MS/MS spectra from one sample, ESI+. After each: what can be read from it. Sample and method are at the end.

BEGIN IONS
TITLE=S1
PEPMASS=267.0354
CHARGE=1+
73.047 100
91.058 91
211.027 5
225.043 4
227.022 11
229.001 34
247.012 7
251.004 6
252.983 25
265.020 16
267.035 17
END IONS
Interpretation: Likely inorganic or metal-containing ion. This scan alone may not settle the call. (p = 0.78). RT = 903 s

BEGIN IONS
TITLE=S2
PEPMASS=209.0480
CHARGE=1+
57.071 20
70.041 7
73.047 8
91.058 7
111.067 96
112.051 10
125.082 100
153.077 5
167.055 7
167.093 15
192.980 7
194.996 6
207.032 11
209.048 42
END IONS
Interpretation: Small ions: 111.067 C4H7N4+. RT = 904 s

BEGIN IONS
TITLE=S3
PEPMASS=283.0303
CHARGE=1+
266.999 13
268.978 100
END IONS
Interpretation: Likely inorganic or metal-containing ion. (p = 0.80). RT = 905 s

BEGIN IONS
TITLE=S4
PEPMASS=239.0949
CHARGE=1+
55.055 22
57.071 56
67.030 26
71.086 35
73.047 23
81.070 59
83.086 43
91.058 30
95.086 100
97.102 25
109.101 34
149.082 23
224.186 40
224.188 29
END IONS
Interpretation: Small ions: 149.082 C7H9N4+, 109.101 C8H13+, 97.102 C7H13+, 95.086 C7H11+. RT = 907 s

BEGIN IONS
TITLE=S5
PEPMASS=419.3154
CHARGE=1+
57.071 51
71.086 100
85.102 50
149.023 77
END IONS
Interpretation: C26H43O4+; most likely C26H42O4 as [M+H]+. No structure assigned. Likely class: Benzene and substituted derivatives. (p = 0.98). RT = 909 s.
Ranked candidates for C26H42O4 [M+H]+: Diisononyl phthalate, CC(C)CCCCCCOC(=O)c1ccccc1C(=O)OCCCCCCC(C)C: 0.30; Bis(3,5,5-trimethylhexyl) phthalate, CC(CCOC(=O)c1ccccc1C(=O)OCCC(C)CC(C)(C)C)CC(C)(C)C: 0.05; bis(2,4-dimethylheptyl) benzene-1,2-dicarboxylate, CCCC(C)CC(C)COC(=O)c1ccccc1C(=O)OCC(C)CC(C)CCC: 0.03; not listed: 0.62
Annotated peaks: 57.071 C4H9+; 71.086 C5H11+; 85.102 C6H13+; 149.023 C8H5O3+

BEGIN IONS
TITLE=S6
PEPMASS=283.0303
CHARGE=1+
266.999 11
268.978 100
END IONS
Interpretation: Likely inorganic or metal-containing ion. (p = 0.80). RT = 912 s

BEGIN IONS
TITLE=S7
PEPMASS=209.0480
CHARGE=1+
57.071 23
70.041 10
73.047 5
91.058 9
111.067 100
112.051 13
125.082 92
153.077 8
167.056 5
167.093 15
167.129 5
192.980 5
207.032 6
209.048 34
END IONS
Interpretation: Small ions: 111.067 C4H7N4+. RT = 913 s

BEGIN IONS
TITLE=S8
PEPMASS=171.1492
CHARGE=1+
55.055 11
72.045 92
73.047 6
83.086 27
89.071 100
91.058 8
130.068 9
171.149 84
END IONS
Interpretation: C9H19N2O+; most likely C9H18N2O as [M+H]+. No structure assigned. (p = 0.89). RT = 914 s.
Ranked candidates for C9H18N2O [M+H]+: 3-Cyclohexyl-1,1-dimethylurea, CN(C)C(=O)NC1CCCCC1: 0.15; not listed: 0.85
Annotated peaks: 55.055 C4H7+; 72.045 C3H6NO+ (loss of C6H13N); 83.086 C6H11+ (loss of C3H8N2O); 89.071 C3H9N2O+ (loss of C6H10); 171.149 C9H19N2O+ (precursor)

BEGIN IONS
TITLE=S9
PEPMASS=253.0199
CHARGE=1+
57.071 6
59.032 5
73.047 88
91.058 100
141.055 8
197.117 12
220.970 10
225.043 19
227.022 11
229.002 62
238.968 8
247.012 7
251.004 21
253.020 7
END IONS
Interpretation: Probably not a sample metabolite as such: iron adduct ion, FeC7H17O4S+. (p = 0.92). RT = 916 s

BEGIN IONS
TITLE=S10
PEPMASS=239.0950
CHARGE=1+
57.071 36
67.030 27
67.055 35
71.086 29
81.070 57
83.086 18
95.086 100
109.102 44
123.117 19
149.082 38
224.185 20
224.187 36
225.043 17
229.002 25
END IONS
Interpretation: Small ions: 149.082 C7H9N4+, 123.117 C9H15+, 109.102 C8H13+, 95.086 C7H11+. RT = 917 s

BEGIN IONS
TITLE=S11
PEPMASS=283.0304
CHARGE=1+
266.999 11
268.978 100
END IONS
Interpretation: Likely inorganic or metal-containing ion. (p = 0.80). RT = 918 s

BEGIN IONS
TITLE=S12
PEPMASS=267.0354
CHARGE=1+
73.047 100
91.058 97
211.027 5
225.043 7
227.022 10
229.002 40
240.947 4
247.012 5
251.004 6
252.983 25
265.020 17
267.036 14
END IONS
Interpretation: Likely metal adduct ion. This scan alone may not settle the call. (p = 0.95). RT = 922 s

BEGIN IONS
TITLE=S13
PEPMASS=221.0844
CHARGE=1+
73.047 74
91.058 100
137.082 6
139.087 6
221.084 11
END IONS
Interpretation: Likely metal adduct ion. (p = 0.97). RT = 922 s

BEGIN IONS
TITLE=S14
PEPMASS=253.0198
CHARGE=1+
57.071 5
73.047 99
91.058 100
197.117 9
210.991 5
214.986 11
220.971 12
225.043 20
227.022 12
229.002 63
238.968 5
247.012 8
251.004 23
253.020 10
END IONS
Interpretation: Probably not a sample metabolite as such: iron adduct ion, FeC7H17O4S+. (p = 0.92). RT = 926 s

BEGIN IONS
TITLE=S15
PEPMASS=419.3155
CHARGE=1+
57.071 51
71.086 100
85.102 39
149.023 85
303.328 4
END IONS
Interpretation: C26H43O4+; most likely C26H42O4 as [M+H]+. No structure assigned. Likely class: Benzene and substituted derivatives. (p = 0.98). RT = 928 s.
Ranked candidates for C26H42O4 [M+H]+: Diisononyl phthalate, CC(C)CCCCCCOC(=O)c1ccccc1C(=O)OCCCCCCC(C)C: 0.30; Bis(3,5,5-trimethylhexyl) phthalate, CC(CCOC(=O)c1ccccc1C(=O)OCCC(C)CC(C)(C)C)CC(C)(C)C: 0.05; bis(2,4-dimethylheptyl) benzene-1,2-dicarboxylate, CCCC(C)CC(C)COC(=O)c1ccccc1C(=O)OCC(C)CC(C)CCC: 0.03; not listed: 0.62
Annotated peaks: 57.071 C4H9+; 71.086 C5H11+; 85.102 C6H13+; 149.023 C8H5O3+

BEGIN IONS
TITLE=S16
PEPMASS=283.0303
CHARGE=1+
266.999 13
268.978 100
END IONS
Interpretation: Likely inorganic or metal-containing ion. (p = 0.80). RT = 931 s

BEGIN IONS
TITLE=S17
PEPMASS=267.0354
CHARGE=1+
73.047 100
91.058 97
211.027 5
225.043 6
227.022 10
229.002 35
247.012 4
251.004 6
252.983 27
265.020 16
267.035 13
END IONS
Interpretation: Likely inorganic or metal-containing ion. This scan alone may not settle the call. (p = 0.78). RT = 931 s

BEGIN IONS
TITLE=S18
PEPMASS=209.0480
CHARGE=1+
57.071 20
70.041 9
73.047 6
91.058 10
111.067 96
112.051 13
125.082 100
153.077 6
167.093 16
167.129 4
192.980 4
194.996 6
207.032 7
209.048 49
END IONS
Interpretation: Small ions: 111.067 C4H7N4+. RT = 933 s

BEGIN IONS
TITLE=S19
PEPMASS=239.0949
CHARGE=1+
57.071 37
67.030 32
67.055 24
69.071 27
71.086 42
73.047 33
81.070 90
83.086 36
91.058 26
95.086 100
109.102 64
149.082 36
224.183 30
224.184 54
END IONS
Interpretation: Small ions: 149.082 C7H9N4+, 109.102 C8H13+, 95.086 C7H11+. RT = 936 s

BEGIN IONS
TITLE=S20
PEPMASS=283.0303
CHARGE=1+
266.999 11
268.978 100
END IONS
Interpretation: Likely inorganic or metal-containing ion. (p = 0.80). RT = 937 s

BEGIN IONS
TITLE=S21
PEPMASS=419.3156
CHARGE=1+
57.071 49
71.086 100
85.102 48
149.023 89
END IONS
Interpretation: C26H43O4+; most likely C26H42O4 as [M+H]+. No structure assigned. Likely class: Benzene and substituted derivatives. (p = 0.97). RT = 939 s.
Ranked candidates for C26H42O4 [M+H]+: Diisononyl phthalate, CC(C)CCCCCCOC(=O)c1ccccc1C(=O)OCCCCCCC(C)C: 0.30; Bis(3,5,5-trimethylhexyl) phthalate, CC(CCOC(=O)c1ccccc1C(=O)OCCC(C)CC(C)(C)C)CC(C)(C)C: 0.05; bis(2,4-dimethylheptyl) benzene-1,2-dicarboxylate, CCCC(C)CC(C)COC(=O)c1ccccc1C(=O)OCC(C)CC(C)CCC: 0.03; not listed: 0.62
Annotated peaks: 57.071 C4H9+; 71.086 C5H11+; 85.102 C6H13+; 149.023 C8H5O3+

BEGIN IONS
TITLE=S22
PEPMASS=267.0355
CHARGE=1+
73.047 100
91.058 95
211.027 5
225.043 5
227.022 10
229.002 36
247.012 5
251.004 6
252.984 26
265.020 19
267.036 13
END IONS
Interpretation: Likely metal adduct ion. This scan alone may not settle the call. (p = 0.95). RT = 941 s

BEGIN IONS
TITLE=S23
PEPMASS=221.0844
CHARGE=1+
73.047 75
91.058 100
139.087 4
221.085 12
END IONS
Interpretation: Likely metal adduct ion. (p = 0.97). RT = 941 s

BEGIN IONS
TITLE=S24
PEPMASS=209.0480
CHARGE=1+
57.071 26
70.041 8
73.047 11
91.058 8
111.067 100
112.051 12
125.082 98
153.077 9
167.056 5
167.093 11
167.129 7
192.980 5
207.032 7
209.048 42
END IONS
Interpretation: Small ions: 111.067 C4H7N4+. RT = 942 s

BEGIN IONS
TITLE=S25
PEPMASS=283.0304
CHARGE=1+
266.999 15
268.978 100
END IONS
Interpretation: Likely inorganic or metal-containing ion. (p = 0.80). RT = 943 s

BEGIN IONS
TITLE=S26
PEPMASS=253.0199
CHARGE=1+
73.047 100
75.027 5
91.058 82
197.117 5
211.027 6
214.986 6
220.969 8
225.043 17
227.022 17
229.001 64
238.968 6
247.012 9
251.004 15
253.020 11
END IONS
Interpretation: Probably not a sample metabolite as such: iron adduct ion, FeC7H17O4S+. (p = 0.92). RT = 945 s

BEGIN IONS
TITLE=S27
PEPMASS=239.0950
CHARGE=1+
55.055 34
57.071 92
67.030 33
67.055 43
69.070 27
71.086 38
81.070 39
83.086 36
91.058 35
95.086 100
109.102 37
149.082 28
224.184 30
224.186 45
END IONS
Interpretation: Small ions: 149.082 C7H9N4+, 109.102 C8H13+, 95.086 C7H11+. RT = 945 s

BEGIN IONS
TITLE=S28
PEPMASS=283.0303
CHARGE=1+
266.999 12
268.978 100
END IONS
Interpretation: Likely inorganic or metal-containing ion. (p = 0.80). RT = 950 s

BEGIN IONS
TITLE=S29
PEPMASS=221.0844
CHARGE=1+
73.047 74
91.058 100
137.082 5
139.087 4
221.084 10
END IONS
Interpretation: Likely metal adduct ion. (p = 0.97). RT = 950 s

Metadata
MS platform: Q Exactive HF
Preparation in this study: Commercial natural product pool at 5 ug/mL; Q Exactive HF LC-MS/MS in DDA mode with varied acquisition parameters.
Sample: material: commercial natural products pool; method: DDA, MS2 resolution 240K; dose: 5 ug/mL
Title: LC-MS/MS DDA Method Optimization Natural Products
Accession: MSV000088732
